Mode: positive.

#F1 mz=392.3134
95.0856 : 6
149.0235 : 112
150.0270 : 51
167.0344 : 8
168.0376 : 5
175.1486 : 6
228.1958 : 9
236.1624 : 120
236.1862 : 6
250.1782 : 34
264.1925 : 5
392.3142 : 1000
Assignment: Composition C22H43NNaO3+; not identified further. This ion alone may not settle the call. RT = 10.4 min

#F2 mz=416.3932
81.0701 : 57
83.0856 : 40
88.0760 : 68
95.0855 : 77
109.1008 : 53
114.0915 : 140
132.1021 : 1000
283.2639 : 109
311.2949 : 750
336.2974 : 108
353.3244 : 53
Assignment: Small ions: 132.1021 C6H14NO2+, 114.0915 C6H12NO+, 109.1008 C8H13+, 95.0855 C7H11+, 88.0760 C4H10NO+, 81.0701 C6H9+. RT = 10.4 min

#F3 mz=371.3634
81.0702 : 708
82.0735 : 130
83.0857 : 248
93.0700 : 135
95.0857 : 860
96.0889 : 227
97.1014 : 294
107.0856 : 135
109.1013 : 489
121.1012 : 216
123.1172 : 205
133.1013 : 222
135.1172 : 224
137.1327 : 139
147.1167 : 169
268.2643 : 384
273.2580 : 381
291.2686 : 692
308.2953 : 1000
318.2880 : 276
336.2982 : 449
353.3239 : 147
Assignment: Small ions: 147.1167 C11H15+, 137.1327 C10H17+, 135.1172 C10H15+, 133.1013 C10H13+, 123.1172 C9H15+, 121.1012 C9H13+, 109.1013 C8H13+, 107.0856 C8H11+, 97.1014 C7H13+, 95.0857 C7H11+, 93.0700 C7H9+, 83.0857 C6H11+, 81.0702 C6H9+. Candidate ion formulas, none certain: C22H47N2O2+ 0.28. RT = 10.4 min

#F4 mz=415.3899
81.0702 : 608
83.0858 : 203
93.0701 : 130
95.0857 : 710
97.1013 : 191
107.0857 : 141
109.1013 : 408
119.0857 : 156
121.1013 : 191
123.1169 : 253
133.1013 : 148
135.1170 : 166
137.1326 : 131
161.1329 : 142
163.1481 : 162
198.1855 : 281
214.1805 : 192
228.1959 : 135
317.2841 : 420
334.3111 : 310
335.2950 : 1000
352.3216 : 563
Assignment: Small ions: 163.1481 C12H19+, 161.1329 C12H17+, 137.1326 C10H17+, 135.1170 C10H15+, 133.1013 C10H13+, 123.1169 C9H15+, 121.1013 C9H13+, 119.0857 C9H11+, 109.1013 C8H13+, 107.0857 C8H11+, 97.1013 C7H13+, 95.0857 C7H11+, 93.0701 C7H9+, 83.0858 C6H11+, 81.0702 C6H9+. Candidate ion formulas, none certain: C24H51N2O3+ 0.45. RT = 10.4 min

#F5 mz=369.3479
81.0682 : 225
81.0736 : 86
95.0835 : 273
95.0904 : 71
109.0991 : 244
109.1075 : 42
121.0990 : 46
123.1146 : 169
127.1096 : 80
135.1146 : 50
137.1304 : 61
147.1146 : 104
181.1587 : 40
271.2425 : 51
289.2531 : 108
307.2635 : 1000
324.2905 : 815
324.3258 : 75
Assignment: Best ion formula, uncertain: C22H45N2O2+. This ion alone may not settle the call. Much of the strong signal is not assigned to this ion. RT = 10.5 min

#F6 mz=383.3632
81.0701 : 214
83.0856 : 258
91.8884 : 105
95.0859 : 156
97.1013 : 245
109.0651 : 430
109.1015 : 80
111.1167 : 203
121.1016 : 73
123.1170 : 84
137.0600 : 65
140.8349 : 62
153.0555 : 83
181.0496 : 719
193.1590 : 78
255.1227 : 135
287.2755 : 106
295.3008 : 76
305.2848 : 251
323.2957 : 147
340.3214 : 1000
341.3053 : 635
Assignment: Small ions: 137.0600 C8H9O2+, 123.1170 C9H15+, 121.1016 C9H13+, 111.1167 C8H15+, 109.1015 C8H13+, 109.0651 C7H9O+, 97.1013 C7H13+, 95.0859 C7H11+, 83.0856 C6H11+, 81.0701 C6H9+. RT = 10.8 min

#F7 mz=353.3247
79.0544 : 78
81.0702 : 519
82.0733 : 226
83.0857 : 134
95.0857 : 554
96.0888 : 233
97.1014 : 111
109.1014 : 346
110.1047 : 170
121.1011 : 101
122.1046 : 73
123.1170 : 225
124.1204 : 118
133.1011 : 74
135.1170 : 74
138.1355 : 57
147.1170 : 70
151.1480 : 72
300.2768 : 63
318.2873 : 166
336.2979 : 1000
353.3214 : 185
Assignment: Neutral losses: NH3 to 336.2979, H2O + NH3 to 318.2873. Small ions: 151.1480 C11H19+, 147.1170 C11H15+, 135.1170 C10H15+, 133.1011 C10H13+, 123.1170 C9H15+, 121.1011 C9H13+, 109.1014 C8H13+, 97.1014 C7H13+, 95.0857 C7H11+, 83.0857 C6H11+, 81.0702 C6H9+, 79.0544 C6H7+. Candidate ion formulas, none certain: C18H42N4NaO+ 0.11. RT = 10.9 min

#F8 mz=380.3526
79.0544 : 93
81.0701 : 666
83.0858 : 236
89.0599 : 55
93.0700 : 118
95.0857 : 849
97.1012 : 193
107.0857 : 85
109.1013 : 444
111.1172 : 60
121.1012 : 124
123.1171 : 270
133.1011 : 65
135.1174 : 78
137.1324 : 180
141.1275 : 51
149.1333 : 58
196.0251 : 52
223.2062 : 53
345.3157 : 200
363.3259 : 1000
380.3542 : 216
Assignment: Ion C24H46NO2+, likely [M+NH4]+ of C24H42O2; structure open. RT = 11.2 min.
Peak assignments: m/z 380.3542 C24H46NO2+ precursor; m/z 363.3259 C24H43O2+; m/z 345.3157 C24H41O+; m/z 223.2062 C15H27O+; m/z 149.1333 C11H17+; m/z 141.1275 C9H17O+; m/z 137.1324 C10H17+; m/z 135.1174 C10H15+; m/z 133.1011 C10H13+; m/z 123.1171 C9H15+; m/z 121.1012 C9H13+; m/z 111.1172 C8H15+; m/z 109.1013 C8H13+; m/z 107.0857 C8H11+; m/z 97.1012 C7H13+; m/z 95.0857 C7H11+; m/z 93.0700 C7H9+; m/z 83.0858 C6H11+; m/z 81.0701 C6H9+; m/z 79.0544 C6H7+

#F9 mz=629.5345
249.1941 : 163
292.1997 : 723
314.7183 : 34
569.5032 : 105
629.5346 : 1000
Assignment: Best ion formula, uncertain: C36H70N4NaO3+. RT = 12.3 min.
Peak assignments: m/z 629.5346 C36H70N4NaO3+ precursor; m/z 569.5032 C35H66N2NaO2+; m/z 292.1997 C14H27N3NaO2+; m/z 249.1941 C13H26N2NaO+

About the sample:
Source given for the study: Ocean Environmental Samples
MS platform: Q Exactive
Study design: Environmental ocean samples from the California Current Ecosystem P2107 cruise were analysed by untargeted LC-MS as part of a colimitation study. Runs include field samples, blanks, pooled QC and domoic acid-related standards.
Method: Q Exactive
Study: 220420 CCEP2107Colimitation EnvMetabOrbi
